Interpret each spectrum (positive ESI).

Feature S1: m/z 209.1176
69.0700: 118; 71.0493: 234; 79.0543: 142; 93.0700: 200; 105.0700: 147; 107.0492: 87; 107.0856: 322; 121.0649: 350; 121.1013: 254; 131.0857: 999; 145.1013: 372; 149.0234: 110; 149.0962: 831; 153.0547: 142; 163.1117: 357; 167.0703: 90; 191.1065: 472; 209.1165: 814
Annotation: Tentatively 12-hydroxyjasmonic acid, O=C(O)CC1CCC(=O)C1CC=CCCO or a related isomer (C12H18O4, [M+H-H2O]+). Confidence 0.64. It comes off at 2.6 min.
Assigned peaks: m/z 209.1165 precursor | m/z 191.1065 C12H15O2+ (loss of H2O) | m/z 167.0703 C9H11O3+ (loss of C3H6) | m/z 163.1117 C11H15O+ (loss of CH2O2) | m/z 153.0547 C8H9O3+ (loss of C4H8) | m/z 149.0962 C10H13O+ (loss of C2H4O2) | m/z 145.1013 C11H13+ (loss of CH2O2 + H2O) | m/z 131.0857 C10H11+ (loss of C2H6O3) | m/z 121.0649 C8H9O+ (loss of C4H8O2) | m/z 107.0856 C8H11+ | m/z 107.0492 C7H7O+ | m/z 105.0700 C8H9+ | m/z 93.0700 C7H9+ | m/z 79.0543 C6H7+ | m/z 71.0493 C4H7O+ | m/z 69.0700 C5H9+
Ranked candidates for C12H18O4 [M+H-H2O]+: 12-hydroxyjasmonic acid, O=C(O)CC1CCC(=O)C1CC=CCCO, p=23% | 4'-hydroxyjasmonic acid, CC(O)C=CCC1C(=O)CCC1CC(=O)O, p=6% | not listed, p=71%

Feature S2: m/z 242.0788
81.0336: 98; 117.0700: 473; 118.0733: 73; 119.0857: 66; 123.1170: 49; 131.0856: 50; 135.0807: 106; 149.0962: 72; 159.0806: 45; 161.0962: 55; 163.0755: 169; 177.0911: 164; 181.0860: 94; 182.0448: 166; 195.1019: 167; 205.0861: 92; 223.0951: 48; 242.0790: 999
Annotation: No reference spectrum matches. No formula scored well. Fragments with one fitting formula: 149.0962 C10H13O+, 135.0807 C9H11O+, 131.0856 C10H11+, 119.0857 C9H11+, 117.0700 C9H9+, 81.0336 C5H5O+. It comes off at 2.7 min.

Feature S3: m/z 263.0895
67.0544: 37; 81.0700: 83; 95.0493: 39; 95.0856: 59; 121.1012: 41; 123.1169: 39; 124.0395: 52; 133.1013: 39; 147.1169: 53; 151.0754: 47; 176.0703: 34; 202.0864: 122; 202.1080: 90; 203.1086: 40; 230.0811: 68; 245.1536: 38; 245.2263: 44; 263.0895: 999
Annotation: Ion C12H16NaO5+, likely [M+Na]+ of C12H16O5; structure open. A better scan would help confirm this. Confidence 0.78. It comes off at 2.7 min.
Assigned peaks: m/z 263.0895 precursor | m/z 151.0754 C9H11O2+ | m/z 123.1169 C9H15+ | m/z 95.0856 C7H11+ | m/z 95.0493 C6H7O+ | m/z 81.0700 C6H9+ | m/z 67.0544 C5H7+

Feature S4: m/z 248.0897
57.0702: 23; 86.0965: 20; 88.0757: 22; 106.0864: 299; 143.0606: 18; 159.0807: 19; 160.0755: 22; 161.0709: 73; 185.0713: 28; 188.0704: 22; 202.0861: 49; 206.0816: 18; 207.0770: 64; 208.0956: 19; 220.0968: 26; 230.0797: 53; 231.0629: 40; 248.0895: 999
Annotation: Ion C11H15NNaO4+, likely [M+Na]+ of C11H15NO4; structure open. Confidence 0.81. It comes off at 2.7 min.
Assigned peaks: m/z 248.0895 precursor | m/z 231.0629 C11H12NaO4+ (loss of NH3) | m/z 230.0797 C11H13NNaO3+ (loss of H2O) | m/z 206.0816 C11H12NO3+ (loss of H3NaO) | m/z 188.0704 C11H10NO2+ (loss of H5NaO2) | m/z 160.0755 C10H10NO+ (loss of CH5NaO3) | m/z 159.0807 C11H11O+ (loss of H4NNaO3) | m/z 106.0864 C4H12NO2+ | m/z 88.0757 C4H10NO+ | m/z 86.0965 C5H12N+ | m/z 57.0702 C4H9+

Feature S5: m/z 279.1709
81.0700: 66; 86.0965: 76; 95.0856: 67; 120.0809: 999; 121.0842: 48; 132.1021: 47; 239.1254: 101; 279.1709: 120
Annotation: Tentatively H-Phe-Leu-OH, CC(C)CC(NC(=O)C(N)Cc1ccccc1)C(=O)O or a related isomer (C15H22N2O3, [M+H]+). Class: Carboxylic acids and derivatives. Confidence 0.52. It comes off at 2.7 min.
Assigned peaks: m/z 279.1709 precursor | m/z 132.1021 C6H14NO2+ | m/z 120.0809 C8H10N+ | m/z 95.0856 C7H11+ | m/z 86.0965 C5H12N+ | m/z 81.0700 C6H9+

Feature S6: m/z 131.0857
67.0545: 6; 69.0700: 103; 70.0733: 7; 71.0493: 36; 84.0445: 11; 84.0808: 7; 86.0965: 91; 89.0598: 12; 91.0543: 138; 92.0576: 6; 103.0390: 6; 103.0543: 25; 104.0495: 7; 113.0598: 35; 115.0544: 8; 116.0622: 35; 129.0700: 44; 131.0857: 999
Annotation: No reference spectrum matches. No formula scored well. Neutral losses: C2H4 to 103.0543. Fragments with one fitting formula: 129.0700 C10H9+, 115.0544 C9H7+, 103.0543 C8H7+, 91.0543 C7H7+. It comes off at 2.7 min.

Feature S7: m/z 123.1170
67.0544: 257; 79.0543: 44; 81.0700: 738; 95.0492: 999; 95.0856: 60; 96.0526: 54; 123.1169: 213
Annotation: The ion is C9H15+. It comes off at 2.7 min.

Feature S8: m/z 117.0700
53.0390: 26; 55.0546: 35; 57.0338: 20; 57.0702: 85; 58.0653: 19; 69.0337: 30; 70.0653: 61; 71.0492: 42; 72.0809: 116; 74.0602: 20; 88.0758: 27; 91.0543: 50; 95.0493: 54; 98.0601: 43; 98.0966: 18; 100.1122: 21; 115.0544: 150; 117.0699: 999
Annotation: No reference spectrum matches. No formula scored well. Fragments with one fitting formula: 115.0544 C9H7+, 91.0543 C7H7+. It comes off at 2.7 min.

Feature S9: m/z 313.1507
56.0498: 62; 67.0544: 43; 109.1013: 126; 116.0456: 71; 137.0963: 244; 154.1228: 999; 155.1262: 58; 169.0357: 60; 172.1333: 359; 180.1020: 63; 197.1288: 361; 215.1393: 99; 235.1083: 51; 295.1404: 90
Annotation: Ion C13H21N4O5+, likely [M+H]+ of C13H20N4O5; structure open. Confidence 0.80. It comes off at 2.7 min.
Assigned peaks: m/z 295.1404 C13H19N4O4+ (loss of H2O) | m/z 235.1083 C12H15N2O3+ (loss of CH6N2O2) | m/z 215.1393 C10H19N2O3+ (loss of C3H2N2O2) | m/z 197.1288 C10H17N2O2+ | m/z 180.1020 C10H14NO2+ | m/z 172.1333 C9H18NO2+ | m/z 169.0357 C5H5N4O3+ | m/z 154.1228 C9H16NO+ | m/z 137.0963 C9H13O+ | m/z 116.0456 C3H6N3O2+ | m/z 109.1013 C8H13+ | m/z 67.0544 C5H7+ | m/z 56.0498 C3H6N+

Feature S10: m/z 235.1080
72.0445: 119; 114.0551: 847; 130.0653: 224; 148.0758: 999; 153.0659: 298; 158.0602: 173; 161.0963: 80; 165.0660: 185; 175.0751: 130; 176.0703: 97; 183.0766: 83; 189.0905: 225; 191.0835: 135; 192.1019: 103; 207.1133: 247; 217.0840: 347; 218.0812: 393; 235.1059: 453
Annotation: Tentatively N-[3-(2-formamidophenyl)-3-oxopropyl]acetamide, CC(=O)NCCC(=O)c1ccccc1NC=O or a related isomer (C12H14N2O3, [M+H]+). Confidence 0.51. It comes off at 2.7 min.
Assigned peaks: m/z 235.1059 precursor | m/z 218.0812 C12H12NO3+ (loss of NH3) | m/z 207.1133 C11H15N2O2+ (loss of CO) | m/z 192.1019 C11H14NO2+ (loss of HNCO) | m/z 183.0766 C8H11N2O3+ (loss of C4H4) | m/z 176.0703 C10H10NO2+ (loss of C2H5NO) | m/z 175.0751 C11H11O2+ (loss of CH4N2O) | m/z 165.0660 C8H9N2O2+ (loss of C4H6O) | m/z 161.0963 C11H13O+ (loss of CH2N2O2) | m/z 158.0602 C10H8NO+ (loss of C2H7NO2) | m/z 153.0659 C7H9N2O2+ (loss of C5H6O) | m/z 148.0758 C9H10NO+ (loss of C3H5NO2) | m/z 130.0653 C9H8N+ | m/z 114.0551 C5H8NO2+ | m/z 72.0445 C3H6NO+
Ranked candidates for C12H14N2O3 [M+H]+: N-[3-(2-formamidophenyl)-3-oxopropyl]acetamide, CC(=O)NCCC(=O)c1ccccc1NC=O, p=38% | not listed, p=62%

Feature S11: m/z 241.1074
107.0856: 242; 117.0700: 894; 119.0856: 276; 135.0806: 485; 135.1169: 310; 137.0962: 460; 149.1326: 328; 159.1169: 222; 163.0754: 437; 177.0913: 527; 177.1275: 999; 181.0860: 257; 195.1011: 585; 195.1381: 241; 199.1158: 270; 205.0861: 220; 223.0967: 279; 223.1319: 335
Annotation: Ion C12H17O5+, likely [M+H]+ of C12H16O5; structure open. Confidence 0.95. It comes off at 2.7 min.
Assigned peaks: m/z 223.0967 C12H15O4+ (loss of H2O) | m/z 205.0861 C12H13O3+ (loss of 2 H2O) | m/z 195.1011 C11H15O3+ (loss of CH2O2) | m/z 181.0860 C10H13O3+ (loss of C2H4O2) | m/z 177.0913 C11H13O2+ (loss of CH2O2 + H2O) | m/z 163.0754 C10H11O2+ (loss of C2H6O3) | m/z 137.0962 C9H13O+ | m/z 135.1169 C10H15+ | m/z 135.0806 C9H11O+ | m/z 119.0856 C9H11+ | m/z 117.0700 C9H9+ | m/z 107.0856 C8H11+
Ranked candidates for C12H16O5 [M+H]+: 2-carboxyethyl-5-furanpentanoic acid, O=C(O)CCCCc1ccc(CCC(=O)O)o1, p=18% | 3-methyl-5-carboxypropyl-2-furanpropanoic acid, Cc1cc(CCCC(=O)O)oc1CCC(=O)O, p=4% | not listed, p=78%

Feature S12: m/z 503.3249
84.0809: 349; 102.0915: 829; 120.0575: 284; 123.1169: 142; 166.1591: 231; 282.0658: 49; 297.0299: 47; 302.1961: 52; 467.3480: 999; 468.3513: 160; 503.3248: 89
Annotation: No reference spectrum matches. No formula scored well. Neutral losses: HCl to 467.3480. Fragments with one fitting formula: 166.1591 C11H20N+, 123.1169 C9H15+, 102.0915 C5H12NO+, 84.0809 C5H10N+. It comes off at 2.7 min.

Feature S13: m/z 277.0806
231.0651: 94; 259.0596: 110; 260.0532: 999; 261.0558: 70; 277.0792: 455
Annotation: Ion formula probably C11H14N2NaO5+. This ion alone may not settle the call. Confidence 0.56. It comes off at 2.7 min.
Assigned peaks: m/z 277.0792 precursor | m/z 260.0532 C11H11NNaO5+ (loss of NH3)

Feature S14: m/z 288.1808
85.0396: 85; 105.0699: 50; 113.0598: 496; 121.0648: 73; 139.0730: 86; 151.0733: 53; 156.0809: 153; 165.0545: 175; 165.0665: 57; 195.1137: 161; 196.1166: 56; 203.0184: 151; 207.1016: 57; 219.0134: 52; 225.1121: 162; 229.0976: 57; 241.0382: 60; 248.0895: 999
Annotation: The ion is C14H26NO5+. A better scan would help confirm this. Some main peaks are unassigned, so the spectrum may be mixed. It comes off at 2.8 min.

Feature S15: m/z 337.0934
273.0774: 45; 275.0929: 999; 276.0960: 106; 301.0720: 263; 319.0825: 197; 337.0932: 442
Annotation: Ion C17H13N4O4+, likely [M+H]+ of C17H12N4O4; structure open. Confidence 0.84. It comes off at 2.8 min.
Assigned peaks: m/z 337.0932 precursor | m/z 319.0825 C17H11N4O3+ (loss of H2O) | m/z 301.0720 C17H9N4O2+ (loss of 2 H2O) | m/z 275.0929 C16H11N4O+ (loss of CH2O3) | m/z 273.0774 C16H9N4O+ (loss of CH2O2 + H2O)

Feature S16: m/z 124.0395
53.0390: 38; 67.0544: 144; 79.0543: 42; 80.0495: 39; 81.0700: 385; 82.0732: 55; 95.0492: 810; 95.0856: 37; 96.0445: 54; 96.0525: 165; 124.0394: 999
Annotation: The ion is C6H6NO2+. A better scan would help confirm this. It comes off at 2.8 min.

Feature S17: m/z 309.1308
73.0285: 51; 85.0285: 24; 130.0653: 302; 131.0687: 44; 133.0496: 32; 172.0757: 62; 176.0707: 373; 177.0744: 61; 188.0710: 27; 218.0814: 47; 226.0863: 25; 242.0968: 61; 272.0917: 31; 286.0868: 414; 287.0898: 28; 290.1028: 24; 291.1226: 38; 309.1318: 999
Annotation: Ion formula probably C14H22NaO6+. This ion alone may not settle the call. Some main peaks are unassigned, so the spectrum may be mixed. It comes off at 2.8 min.

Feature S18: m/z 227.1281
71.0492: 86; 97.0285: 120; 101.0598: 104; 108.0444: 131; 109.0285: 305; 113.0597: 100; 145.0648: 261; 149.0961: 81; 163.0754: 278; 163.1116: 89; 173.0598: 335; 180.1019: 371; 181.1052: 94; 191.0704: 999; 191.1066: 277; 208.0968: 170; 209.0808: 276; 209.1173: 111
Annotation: Ion formula probably C12H19O4+. Some main peaks are unassigned, so the spectrum may be mixed. It comes off at 2.8 min.

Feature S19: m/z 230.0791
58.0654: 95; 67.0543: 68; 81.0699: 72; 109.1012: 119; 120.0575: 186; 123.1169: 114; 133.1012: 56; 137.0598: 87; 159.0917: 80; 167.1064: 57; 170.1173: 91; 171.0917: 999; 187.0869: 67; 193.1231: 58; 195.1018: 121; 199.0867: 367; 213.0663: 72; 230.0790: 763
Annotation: The ion is C11H13NNaO3+. This ion alone may not settle the call. Some main peaks are unassigned, so the spectrum may be mixed. It comes off at 2.8 min.

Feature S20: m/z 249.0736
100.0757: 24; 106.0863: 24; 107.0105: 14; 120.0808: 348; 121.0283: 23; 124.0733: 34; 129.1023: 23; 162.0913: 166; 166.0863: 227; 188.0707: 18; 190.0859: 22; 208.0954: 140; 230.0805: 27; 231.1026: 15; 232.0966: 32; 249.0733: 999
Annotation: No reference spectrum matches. No formula scored well. Fragments with one fitting formula: 129.1023 C6H13N2O+, 106.0863 C4H12NO2+, 100.0757 C5H10NO+. It comes off at 2.8 min.

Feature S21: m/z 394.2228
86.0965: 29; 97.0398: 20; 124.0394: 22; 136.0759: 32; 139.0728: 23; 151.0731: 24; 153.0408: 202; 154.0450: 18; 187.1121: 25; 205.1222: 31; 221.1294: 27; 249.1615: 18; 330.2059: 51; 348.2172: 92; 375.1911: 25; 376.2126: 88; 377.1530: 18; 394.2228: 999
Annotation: The ion is C21H32NO6+. A better scan would help confirm this. Confidence 0.93. It comes off at 2.9 min.
Assigned peaks: m/z 394.2228 precursor | m/z 376.2126 C21H30NO5+ (loss of H2O) | m/z 348.2172 C20H30NO4+ (loss of CH2O2) | m/z 330.2059 C20H28NO3+ (loss of CH2O2 + H2O) | m/z 205.1222 C13H17O2+ | m/z 187.1121 C13H15O+ | m/z 136.0759 C8H10NO+ | m/z 124.0394 C6H6NO2+ | m/z 86.0965 C5H12N+

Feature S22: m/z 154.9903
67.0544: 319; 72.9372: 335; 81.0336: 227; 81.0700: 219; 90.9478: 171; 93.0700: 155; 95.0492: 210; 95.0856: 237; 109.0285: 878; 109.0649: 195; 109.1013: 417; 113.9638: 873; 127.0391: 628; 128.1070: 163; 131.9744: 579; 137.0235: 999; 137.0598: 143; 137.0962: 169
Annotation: Reads as iron adduct ion (FeC4H7N2O+). Confidence 0.93. It comes off at 2.9 min.

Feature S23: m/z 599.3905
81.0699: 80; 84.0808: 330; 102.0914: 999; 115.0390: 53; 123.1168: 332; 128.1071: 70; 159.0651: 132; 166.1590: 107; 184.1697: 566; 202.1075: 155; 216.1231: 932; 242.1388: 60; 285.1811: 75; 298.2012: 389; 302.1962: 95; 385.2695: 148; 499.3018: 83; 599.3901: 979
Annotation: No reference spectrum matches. Candidate ion formulas, none certain: C31H55N2O9+ 0.66. If C31H55N2O9+: fragment formulas: 499.3018 C25H43N2O8+, 385.2695 C20H37N2O5+, 302.1962 C15H28NO5+, 298.2012 C16H28NO4+, 285.1811 C14H25N2O4+, 242.1388 C12H20NO4+, 216.1231 C10H18NO4+, 202.1075 C9H16NO4+, 184.1697 C11H22NO+, 166.1590 C11H20N+, 159.0651 C7H11O4+, 128.1071 C7H14NO+, 123.1168 C9H15+, 115.0390 C5H7O3+, 102.0914 C5H12NO+, 84.0808 C5H10N+, 81.0699 C6H9+. It comes off at 2.9 min.

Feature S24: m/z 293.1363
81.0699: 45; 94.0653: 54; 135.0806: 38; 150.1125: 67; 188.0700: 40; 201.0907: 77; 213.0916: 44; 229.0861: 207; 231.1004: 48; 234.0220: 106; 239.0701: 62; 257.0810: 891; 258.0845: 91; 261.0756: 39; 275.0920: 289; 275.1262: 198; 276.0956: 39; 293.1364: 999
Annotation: The ion is C14H22NaO5+. A better scan would help confirm this. It comes off at 2.9 min.

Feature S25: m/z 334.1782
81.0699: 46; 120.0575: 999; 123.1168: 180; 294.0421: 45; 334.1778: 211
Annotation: Ion C16H29ClNO4+, likely [M+H]+ of C16H28ClNO4; structure open. Confidence 0.77. It comes off at 2.9 min.
Assigned peaks: m/z 334.1778 precursor | m/z 123.1168 C9H15+ | m/z 120.0575 C5H11ClN+ | m/z 81.0699 C6H9+
Ranked candidates for C16H28ClNO4 [M+H]+: CC1(C)CC(OC(=O)CCCC(=O)O)CC(C)(C)N1CCCl (in silico), p=14% | not listed, p=86%

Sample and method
Species: Alternaria
Mass spectrometer: Q Exactive
Material: fungal culture extract
Extract: ethyl acetate
Method: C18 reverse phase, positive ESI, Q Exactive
Time: 3 weeks
Study: Chemical and Genetic Fungal Diversity
